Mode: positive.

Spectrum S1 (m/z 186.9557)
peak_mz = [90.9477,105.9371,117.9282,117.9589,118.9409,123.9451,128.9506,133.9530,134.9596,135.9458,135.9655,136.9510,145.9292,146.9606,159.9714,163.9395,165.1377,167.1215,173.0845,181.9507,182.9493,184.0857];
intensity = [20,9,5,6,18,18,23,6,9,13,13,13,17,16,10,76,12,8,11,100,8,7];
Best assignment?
Likely inorganic or metal-containing ion. Estimated probability 0.80. Retention time: 10.3 min.

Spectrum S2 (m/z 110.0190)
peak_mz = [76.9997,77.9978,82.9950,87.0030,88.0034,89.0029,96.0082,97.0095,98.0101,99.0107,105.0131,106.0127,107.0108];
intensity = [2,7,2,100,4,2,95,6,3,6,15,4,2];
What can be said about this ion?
Reads as magnesium adduct ion (MgC2H7O2Na+). Estimated probability 0.81. Retention time: 10.3 min.

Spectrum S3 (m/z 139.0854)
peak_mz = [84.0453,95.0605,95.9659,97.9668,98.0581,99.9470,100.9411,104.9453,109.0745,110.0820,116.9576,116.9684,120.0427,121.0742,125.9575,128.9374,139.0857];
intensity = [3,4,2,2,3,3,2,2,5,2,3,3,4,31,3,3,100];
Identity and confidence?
C7H11N2O+; most likely C7H10N2O as [M+H]+. No structure assigned. A better scan would help confirm this. Estimated probability 0.79. Retention time: 10.3 min.
Possible structures for C7H10N2O [M+H]+ (probability): 3-(2-methyl-1H-imidazol-5-yl)prop-2-en-1-ol, Cc1ncc(C=CCO)[nH]1 (7%); 3-(5-methyl-1H-imidazol-4-yl)prop-2-en-1-ol, Cc1[nH]cnc1C=CCO (6%); other (87%)
Peak assignments: 84.0453: C4H6NO+; 95.0605: C5H7N2+; 98.0581: C5H8NO+; 109.0745: C6H9N2+; 121.0742: C7H9N2+; 139.0857: C7H11N2O+ (precursor)

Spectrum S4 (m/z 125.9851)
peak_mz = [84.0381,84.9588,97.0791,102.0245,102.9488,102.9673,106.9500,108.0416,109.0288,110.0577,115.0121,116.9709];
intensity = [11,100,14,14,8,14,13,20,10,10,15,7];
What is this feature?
Reads as calcium adduct ion (CaC3H4NO2+). A better scan would help confirm this. Estimated probability 0.84. Retention time: 10.3 min.

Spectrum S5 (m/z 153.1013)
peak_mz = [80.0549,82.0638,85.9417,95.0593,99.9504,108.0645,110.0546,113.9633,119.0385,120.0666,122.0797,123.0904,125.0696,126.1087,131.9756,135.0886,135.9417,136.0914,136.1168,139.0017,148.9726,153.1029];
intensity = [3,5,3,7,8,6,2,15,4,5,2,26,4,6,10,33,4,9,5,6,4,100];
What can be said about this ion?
Losses from the precursor: H2O to 135.0886, C2H4 to 125.0696, CH2O to 123.0904. Retention time: 10.3 min.

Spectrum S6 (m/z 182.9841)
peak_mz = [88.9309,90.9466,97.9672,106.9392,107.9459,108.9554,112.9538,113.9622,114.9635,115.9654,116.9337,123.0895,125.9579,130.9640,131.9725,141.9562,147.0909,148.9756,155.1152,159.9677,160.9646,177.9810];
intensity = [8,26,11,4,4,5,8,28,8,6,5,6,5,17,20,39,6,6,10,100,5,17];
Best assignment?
Likely inorganic or metal-containing ion. Estimated probability 0.80. Retention time: 10.3 min.

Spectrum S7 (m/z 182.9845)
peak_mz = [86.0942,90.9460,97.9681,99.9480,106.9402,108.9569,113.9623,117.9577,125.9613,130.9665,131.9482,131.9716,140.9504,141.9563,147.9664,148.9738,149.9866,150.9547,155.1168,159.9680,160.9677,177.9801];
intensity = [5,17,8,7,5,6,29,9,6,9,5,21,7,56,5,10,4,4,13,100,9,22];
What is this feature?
Likely inorganic or metal-containing ion. Estimated probability 0.80. Retention time: 10.4 min.

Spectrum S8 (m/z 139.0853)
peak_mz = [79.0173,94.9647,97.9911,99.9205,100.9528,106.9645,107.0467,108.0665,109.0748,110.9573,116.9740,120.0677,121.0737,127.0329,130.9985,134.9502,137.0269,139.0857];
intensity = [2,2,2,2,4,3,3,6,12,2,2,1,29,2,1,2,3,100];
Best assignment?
C7H11N2O+; most likely C7H10N2O as [M+H]+. No structure assigned. A better scan would help confirm this. Estimated probability 0.84. Retention time: 10.4 min.
Possible structures for C7H10N2O [M+H]+ (probability): 2-(3-methylpyrazin-2-yl)ethanol, Cc1nccnc1CCO (27%); 2-(6-methylpyrazin-2-yl)ethanol, Cc1cncc(CCO)n1 (19%); 2-(5-methylpyrazin-2-yl)ethanol, Cc1cnc(CCO)cn1 (4%); 3-(2-methyl-1H-imidazol-5-yl)prop-2-en-1-ol, Cc1ncc(C=CCO)[nH]1 (3%); other (47%)
Peak assignments: 79.0173: C5H3O+; 109.0748: C6H9N2+; 121.0737: C7H9N2+; 139.0857: C7H11N2O+ (precursor)

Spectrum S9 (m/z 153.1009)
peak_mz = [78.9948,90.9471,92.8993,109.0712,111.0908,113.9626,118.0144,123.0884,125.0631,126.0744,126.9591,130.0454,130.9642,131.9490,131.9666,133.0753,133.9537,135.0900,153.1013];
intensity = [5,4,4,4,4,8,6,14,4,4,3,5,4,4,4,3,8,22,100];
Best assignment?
Best ion formula, uncertain: C8H13N2O+. A better scan would help confirm this. Retention time: 10.4 min.

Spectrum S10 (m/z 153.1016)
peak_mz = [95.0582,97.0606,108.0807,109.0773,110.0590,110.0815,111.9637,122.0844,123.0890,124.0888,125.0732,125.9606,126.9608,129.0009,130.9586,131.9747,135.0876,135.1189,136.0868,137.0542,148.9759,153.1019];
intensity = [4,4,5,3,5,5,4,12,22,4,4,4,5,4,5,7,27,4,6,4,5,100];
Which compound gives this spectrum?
Best ion formula, uncertain: C8H13N2O+. Retention time: 10.4 min.

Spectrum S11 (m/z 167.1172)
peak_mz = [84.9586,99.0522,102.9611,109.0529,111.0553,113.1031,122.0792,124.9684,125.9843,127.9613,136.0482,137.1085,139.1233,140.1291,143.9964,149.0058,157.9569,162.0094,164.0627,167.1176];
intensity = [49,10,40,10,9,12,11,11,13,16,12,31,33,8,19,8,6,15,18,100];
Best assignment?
Best ion formula, uncertain: C9H15N2O+. A better scan would help confirm this. Much of the strong signal is not assigned to this ion. Retention time: 10.4 min.

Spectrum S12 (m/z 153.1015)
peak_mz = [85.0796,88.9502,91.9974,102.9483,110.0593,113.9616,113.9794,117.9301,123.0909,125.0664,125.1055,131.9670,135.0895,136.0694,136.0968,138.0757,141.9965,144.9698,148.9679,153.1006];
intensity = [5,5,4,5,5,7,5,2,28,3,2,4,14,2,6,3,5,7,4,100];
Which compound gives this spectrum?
Best ion formula, uncertain: C8H13N2O+. Retention time: 10.4 min.

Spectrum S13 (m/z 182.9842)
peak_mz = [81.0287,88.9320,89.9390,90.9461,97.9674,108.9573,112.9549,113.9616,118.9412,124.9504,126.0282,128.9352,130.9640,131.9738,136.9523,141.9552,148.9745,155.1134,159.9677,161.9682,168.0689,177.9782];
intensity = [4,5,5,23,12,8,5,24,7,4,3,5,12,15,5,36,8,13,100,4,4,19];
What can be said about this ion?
Likely inorganic or metal-containing ion. Estimated probability 0.80. Retention time: 10.4 min.

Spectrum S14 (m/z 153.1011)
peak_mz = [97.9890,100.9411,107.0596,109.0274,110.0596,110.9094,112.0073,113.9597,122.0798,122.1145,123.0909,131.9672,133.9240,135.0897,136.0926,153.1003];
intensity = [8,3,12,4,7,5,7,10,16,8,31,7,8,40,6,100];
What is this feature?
Composition C8H13N2O+; not identified further. A better scan would help confirm this. Estimated probability 0.94. Retention time: 10.4 min.
Peak assignments: 107.0596: C6H7N2+; 110.0596: C6H8NO+; 123.0909: C7H11N2+; 135.0897: C8H11N2+; 153.1003: C8H13N2O+ (precursor)

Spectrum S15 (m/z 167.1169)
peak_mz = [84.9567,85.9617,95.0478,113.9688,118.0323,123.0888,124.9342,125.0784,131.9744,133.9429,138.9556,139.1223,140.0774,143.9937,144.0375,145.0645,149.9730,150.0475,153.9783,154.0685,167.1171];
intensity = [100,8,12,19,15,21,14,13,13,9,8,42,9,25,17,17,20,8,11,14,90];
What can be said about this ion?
Best ion formula, uncertain: C9H15N2O+. A better scan would help confirm this. Much of the strong signal is not assigned to this ion. Retention time: 10.4 min.

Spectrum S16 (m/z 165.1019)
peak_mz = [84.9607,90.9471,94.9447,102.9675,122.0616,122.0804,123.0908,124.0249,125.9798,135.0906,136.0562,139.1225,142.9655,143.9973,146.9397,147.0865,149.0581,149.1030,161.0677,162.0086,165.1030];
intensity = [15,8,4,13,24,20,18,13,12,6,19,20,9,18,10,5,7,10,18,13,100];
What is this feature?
Losses from the precursor: CH2O to 135.0906, C2H2O to 123.0908. Low-mass fragments fit 123.0908 C7H11N2+. Retention time: 10.4 min.

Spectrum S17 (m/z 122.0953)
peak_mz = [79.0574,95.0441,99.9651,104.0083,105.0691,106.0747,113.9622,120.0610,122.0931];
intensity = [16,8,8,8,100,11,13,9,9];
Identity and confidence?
Composition C8H12N+; not identified further. Class: Benzene and substituted derivatives. A better scan would help confirm this. Estimated probability 0.94. Retention time: 10.4 min.
Peak assignments: 105.0691: C8H9+

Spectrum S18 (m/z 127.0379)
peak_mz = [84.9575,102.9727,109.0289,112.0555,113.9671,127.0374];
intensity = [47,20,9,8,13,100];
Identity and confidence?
Best ion formula, uncertain: C6H7O3+. A better scan would help confirm this. Retention time: 10.4 min.

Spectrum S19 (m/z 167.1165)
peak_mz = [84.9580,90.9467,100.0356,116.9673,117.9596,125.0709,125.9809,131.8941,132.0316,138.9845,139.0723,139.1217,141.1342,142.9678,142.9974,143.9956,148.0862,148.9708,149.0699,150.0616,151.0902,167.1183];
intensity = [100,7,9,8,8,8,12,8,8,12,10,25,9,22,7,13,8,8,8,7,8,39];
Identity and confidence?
Best ion formula, uncertain: C9H15N2O+. A better scan would help confirm this. Much of the strong signal is not assigned to this ion. Retention time: 10.5 min.

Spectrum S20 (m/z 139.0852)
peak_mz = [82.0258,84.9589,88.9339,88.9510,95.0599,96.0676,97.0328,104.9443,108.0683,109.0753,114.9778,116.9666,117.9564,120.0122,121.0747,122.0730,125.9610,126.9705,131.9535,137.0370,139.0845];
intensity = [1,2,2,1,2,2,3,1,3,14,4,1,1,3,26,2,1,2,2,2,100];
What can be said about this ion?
C7H11N2O+; most likely C7H10N2O as [M+H]+. No structure assigned. A better scan would help confirm this. Estimated probability 0.87. Retention time: 10.5 min.
Peak assignments: 95.0599: C5H7N2+; 109.0753: C6H9N2+; 121.0747: C7H9N2+; 139.0845: C7H11N2O+ (precursor)

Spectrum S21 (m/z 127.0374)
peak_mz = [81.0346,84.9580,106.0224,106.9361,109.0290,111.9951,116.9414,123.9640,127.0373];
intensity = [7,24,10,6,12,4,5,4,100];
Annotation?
Likely inorganic or metal-containing ion. A better scan would help confirm this. Estimated probability 0.65. Retention time: 10.5 min.

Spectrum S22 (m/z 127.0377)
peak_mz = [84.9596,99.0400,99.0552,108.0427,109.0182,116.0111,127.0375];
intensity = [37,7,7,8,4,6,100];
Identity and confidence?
Best ion formula, uncertain: C6H7O3+. A better scan would help confirm this. Retention time: 10.5 min.

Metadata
Species: Escherichia coli
MS platform: maXis 4G
Sample: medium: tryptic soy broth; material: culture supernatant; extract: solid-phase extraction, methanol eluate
Title: AMG Bloom Attack
